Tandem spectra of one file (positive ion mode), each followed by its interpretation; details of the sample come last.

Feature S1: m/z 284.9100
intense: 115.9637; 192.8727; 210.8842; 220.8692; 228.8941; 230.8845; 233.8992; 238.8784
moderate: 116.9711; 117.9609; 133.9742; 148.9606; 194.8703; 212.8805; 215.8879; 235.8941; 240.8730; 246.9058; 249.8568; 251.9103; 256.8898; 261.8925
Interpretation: Likely inorganic or metal-containing ion. Retention 10.5 min.

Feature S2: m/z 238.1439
intense: 136.1117 [C9H14N+ (loss of C4H6O3)]; 178.1226 [C11H16NO+ (loss of C2H4O2)]
moderate: 109.0655 [C7H9O+ (loss of C6H11NO2)]; 148.0767
faint: 137.0948 [C9H13O+ (loss of C4H7NO2)]; 150.1267 [C10H16N+ (loss of C3H4O3)]; 179.1264; 238.1450 [C13H20NO3+ precursor]
Interpretation: Likely formula C13H19NO3 ([M+H]+, ion C13H20NO3+). Retention 5.0 min.

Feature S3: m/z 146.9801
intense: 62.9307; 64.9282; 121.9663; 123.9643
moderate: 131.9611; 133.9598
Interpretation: Likely inorganic or metal-containing ion. Retention 12.2 min.

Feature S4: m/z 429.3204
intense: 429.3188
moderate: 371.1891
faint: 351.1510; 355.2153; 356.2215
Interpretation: Ion formula probably C24H45O6+. A better scan would help confirm this. Retention 7.4 min.

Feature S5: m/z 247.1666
intense: 124.0867 [C6H10N3+ (loss of C6H9N3)]
moderate: 148.0865 [C8H10N3+ (loss of C4H9N3)]; 165.1136 [C8H13N4+ (loss of C4H6N2)]
faint: 107.0596 [C6H7N2+ (loss of C6H12N4)]
Interpretation: Ion formula probably C12H19N6+. Retention 12.2 min.

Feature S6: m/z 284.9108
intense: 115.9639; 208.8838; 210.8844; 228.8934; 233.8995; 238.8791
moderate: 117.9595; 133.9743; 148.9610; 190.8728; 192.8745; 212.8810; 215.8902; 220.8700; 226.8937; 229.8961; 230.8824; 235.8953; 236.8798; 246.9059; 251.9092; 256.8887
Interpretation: Likely inorganic or metal-containing ion. Retention 12.2 min.

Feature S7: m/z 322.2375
intense: 290.2112 [C18H28NO2+ (loss of CH4O)]; 322.2378 [C19H32NO3+ precursor]
moderate: 179.1314 [C11H17NO+•]; 262.2166 [C17H28NO+ (loss of C2H4O2)]
faint: 122.0605 [C7H8NO+]; 123.0683; 136.0739; 192.1373 [C12H18NO+ (loss of C7H14O2)]; 291.2168
Interpretation: Tentatively methyl 12-(5-hydroxy-6-methyl-2-pyridinyl)dodecanoate, COC(=O)CCCCCCCCCCCc1ccc(O)c(C)n1 or a related isomer (C19H31NO3, [M+H]+). Retention 4.8 min.
Ranked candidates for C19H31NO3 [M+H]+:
methyl 12-(5-hydroxy-6-methyl-2-pyridinyl)dodecanoate, COC(=O)CCCCCCCCCCCc1ccc(O)c(C)n1 0.27
something else 0.73

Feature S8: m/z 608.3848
intense: 89.0610; 133.0850 [C6H13O3+ (*CCOCCOCCO)]; 177.1120 [C8H17O4+ (*CCOCCOCCOCCO)]
moderate: 134.0902; 175.1020; 221.1385 [C10H21O5+ (*CCOCCOCCOCCOCCO)]; 591.3604 [C26H55O14+ (loss of NH3)]
Interpretation: [M+NH4]+ of C26H54O14, probably HO-PEG13-OH, OCCOCCOCCOCCOCCOCCOCCOCCOCCOCCOCCOCCOCCO. Likely class: Organooxygen compounds. Retention 3.4 min.
Ranked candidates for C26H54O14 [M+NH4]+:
HO-PEG13-OH, OCCOCCOCCOCCOCCOCCOCCOCCOCCOCCOCCOCCOCCO 0.83
something else 0.17

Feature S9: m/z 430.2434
intense: 216.1231 [C10H18NO4+]
moderate: 115.0388 [C5H7O3+ (*C(=O)CCC(=O)OC)]; 123.1165 [C9H15+]; 159.0651 [C7H11O4+ (*CCOC(=O)CCC(=O)OC)]; 217.1287
faint: 102.0920 [C5H12NO+]; 160.0701; 242.1368 [C12H20NO4+ (loss of C9H16O4)]; 430.2428 [C21H36NO8+ precursor]
Interpretation: [M+H]+ of C21H35NO8, probably COC(=O)CCC(=O)OCCN1C(C)(C)CC(OC(=O)CCC(=O)OC)CC1(C)C. Retention 3.5 min.
Ranked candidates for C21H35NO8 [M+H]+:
COC(=O)CCC(=O)OCCN1C(C)(C)CC(OC(=O)CCC(=O)OC)CC1(C)C 0.78
something else 0.22

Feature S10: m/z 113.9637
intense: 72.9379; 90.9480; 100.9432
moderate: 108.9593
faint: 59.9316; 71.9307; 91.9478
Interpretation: Likely inorganic or metal-containing ion. Retention 12.3 min.

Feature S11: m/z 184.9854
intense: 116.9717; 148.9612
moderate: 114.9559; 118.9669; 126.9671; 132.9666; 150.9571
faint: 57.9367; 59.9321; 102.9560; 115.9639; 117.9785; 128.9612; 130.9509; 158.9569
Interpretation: Likely inorganic or metal-containing ion. Retention 12.2 min.

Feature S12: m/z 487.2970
intense: 263.0454 [C13H12O4P+]; 319.1082 [C17H20O4P+ (loss of C12H24)]; 375.1722 [C21H28O4P+ (loss of C8H16)]; 376.1762
moderate: 320.1122; 431.2311 [C25H36O4P+ (loss of C4H8)]
faint: 264.0491; 393.1827; 432.2409; 451.3054
Interpretation: Tentatively CC(C)(C)c1cc2c(c(C(C)(C)C)c1)OP(=O)(O)Oc1c(cc(C(C)(C)C)cc1C(C)(C)C)C2 (C29H43O4P, [M+H]+). Retention 7.7 min.
Ranked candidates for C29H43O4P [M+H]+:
CC(C)(C)c1cc2c(c(C(C)(C)C)c1)OP(=O)(O)Oc1c(cc(C(C)(C)C)cc1C(C)(C)C)C2 0.52
CC(C)(C)c1ccc2c(C(C)(C)C)c1Cc1c(C(C)(C)C)ccc(c1C(C)(C)C)OP(=O)(O)O2 0.04
COP1(=O)Oc2c(cc(C(C)(C)C)cc2C(C)(C)C)-c2cc(C(C)(C)C)cc(C(C)(C)C)c2O1 0.04
CC(C)(C)c1cc2c(c(C(C)(C)C)c1)Cc1c(cc(C(C)(C)C)cc1C(C)(C)C)OP(=O)(O)O2 0.04
something else 0.36

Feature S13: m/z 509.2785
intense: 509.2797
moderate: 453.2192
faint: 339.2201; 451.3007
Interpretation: Ion formula probably C29H43NaO4P+. This ion alone may not settle the call. Retention 7.7 min.

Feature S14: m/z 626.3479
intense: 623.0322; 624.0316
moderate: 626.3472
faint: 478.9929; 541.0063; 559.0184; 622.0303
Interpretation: Ion formula probably C32H52NO11+. A better scan would help confirm this. Some main peaks are unassigned, so the spectrum may be mixed. Retention 4.1 min.

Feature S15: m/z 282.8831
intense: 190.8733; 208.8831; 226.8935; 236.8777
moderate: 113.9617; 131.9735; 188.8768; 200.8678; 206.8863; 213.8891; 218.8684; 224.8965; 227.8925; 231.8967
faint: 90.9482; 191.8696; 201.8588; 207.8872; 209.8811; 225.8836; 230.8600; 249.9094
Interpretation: Likely inorganic or metal-containing ion. Retention 12.3 min.

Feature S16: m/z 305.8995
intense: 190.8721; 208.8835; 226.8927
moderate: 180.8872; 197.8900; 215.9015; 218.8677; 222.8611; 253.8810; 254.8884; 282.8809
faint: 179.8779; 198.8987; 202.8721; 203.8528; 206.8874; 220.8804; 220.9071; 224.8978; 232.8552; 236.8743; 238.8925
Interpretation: Likely inorganic or metal-containing ion. Retention 12.3 min.

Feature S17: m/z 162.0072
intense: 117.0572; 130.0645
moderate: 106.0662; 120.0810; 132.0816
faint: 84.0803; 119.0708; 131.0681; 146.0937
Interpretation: No confident formula. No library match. Retention 0.2 min.

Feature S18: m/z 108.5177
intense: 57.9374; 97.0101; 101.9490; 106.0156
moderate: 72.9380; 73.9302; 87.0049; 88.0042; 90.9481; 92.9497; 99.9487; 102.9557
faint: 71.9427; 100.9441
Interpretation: Likely inorganic or metal-containing ion. A better scan would help confirm this. Retention 12.3 min.

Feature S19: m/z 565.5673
intense: 282.2800 [C18H36NO+]; 310.3098 [C20H40NO+]
moderate: 281.2947 [C18H37N2+]; 283.2831; 299.3065 [C18H39N2O+]; 309.3255 [C20H41N2+]; 311.3140; 327.3376 [C20H43N2O+]; 565.5706 [C36H73N2O2+ precursor]
faint: 300.3060; 312.3140; 328.3393
Interpretation: Likely N-[2-(hexadecanoylamino)ethyl]octadecanamide, CCCCCCCCCCCCCCCCCC(=O)NCCNC(=O)CCCCCCCCCCCCCCC or a close isomer (C36H72N2O2, [M+H]+). Retention 9.5 min.
Ranked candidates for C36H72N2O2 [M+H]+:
N-[2-(hexadecanoylamino)ethyl]octadecanamide, CCCCCCCCCCCCCCCCCC(=O)NCCNC(=O)CCCCCCCCCCCCCCC 0.73
something else 0.27

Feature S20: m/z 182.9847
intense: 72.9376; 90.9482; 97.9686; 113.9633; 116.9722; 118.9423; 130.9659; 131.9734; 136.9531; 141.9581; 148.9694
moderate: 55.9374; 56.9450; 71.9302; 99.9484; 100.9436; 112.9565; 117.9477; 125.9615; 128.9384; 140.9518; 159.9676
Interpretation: Likely inorganic or metal-containing ion. Retention 12.4 min.

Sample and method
Mass spectrometer: impact
Study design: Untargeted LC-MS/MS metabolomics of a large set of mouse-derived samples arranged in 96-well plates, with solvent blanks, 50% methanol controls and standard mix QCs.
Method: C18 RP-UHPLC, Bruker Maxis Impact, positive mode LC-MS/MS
Run type: blank
MassIVE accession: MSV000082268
